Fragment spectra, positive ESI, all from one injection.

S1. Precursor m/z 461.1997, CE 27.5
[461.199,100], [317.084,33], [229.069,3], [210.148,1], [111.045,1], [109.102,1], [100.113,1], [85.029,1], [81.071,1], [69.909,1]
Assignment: Ion formula probably C19H34NaO11+.
Peaks: 229.069 C8H14NaO6+ | 317.084 C11H18NaO9+ loss of C8H16O2 | 461.199 C19H34NaO11+ (precursor)

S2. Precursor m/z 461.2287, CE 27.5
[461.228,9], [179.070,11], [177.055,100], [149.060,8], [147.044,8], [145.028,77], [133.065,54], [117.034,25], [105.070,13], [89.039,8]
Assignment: C24H33N2O7+; most likely C24H32N2O7 as [M+H]+. No structure assigned.
Possible structures for C24H32N2O7 [M+H]+ (probability): 14% COc1cc(C(O)C(CO)Oc2ccc(C=CC(=O)NCCCCN)cc2OC)ccc1O (in silico) | 86% something else
Peaks: 89.039 C7H5+ | 105.070 C8H9+ | 117.034 C8H5O+ | 133.065 C9H9O+ | 145.028 C9H5O2+ | 147.044 C9H7O2+ | 149.060 C9H9O2+ | 177.055 C10H9O3+ | 179.070 C10H11O3+ | 461.228 C24H33N2O7+ (precursor)

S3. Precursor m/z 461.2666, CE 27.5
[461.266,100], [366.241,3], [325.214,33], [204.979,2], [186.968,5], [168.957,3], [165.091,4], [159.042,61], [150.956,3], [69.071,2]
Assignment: Ion formula probably C28H38NaO4+.
Possible structures for C28H38O4 [M+Na]+ (probability): 19% COC(=O)C(=CCCC(C)=CCCC(C)=CCC1=CC(=O)C(C)=CC1=O)CCC=C(C)C | 8% COC(=O)C(=CCCC(C)=CCCC(C)=CCC1=CC(=O)C=C(C)C1=O)CCC=C(C)C | 73% something else
Peaks: 159.042 C8H8NaO2+ | 165.091 C10H13O2+ | 325.214 C20H30NaO2+ loss of C8H8O2 | 461.266 C28H38NaO4+ (precursor)

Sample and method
Organism listed for the study: Sagittaria trifolia
Mass spectrometer: Q Exactive
Title: Reference metabolome of Sagittaria trifolia, several tissues, redundant spectra removed
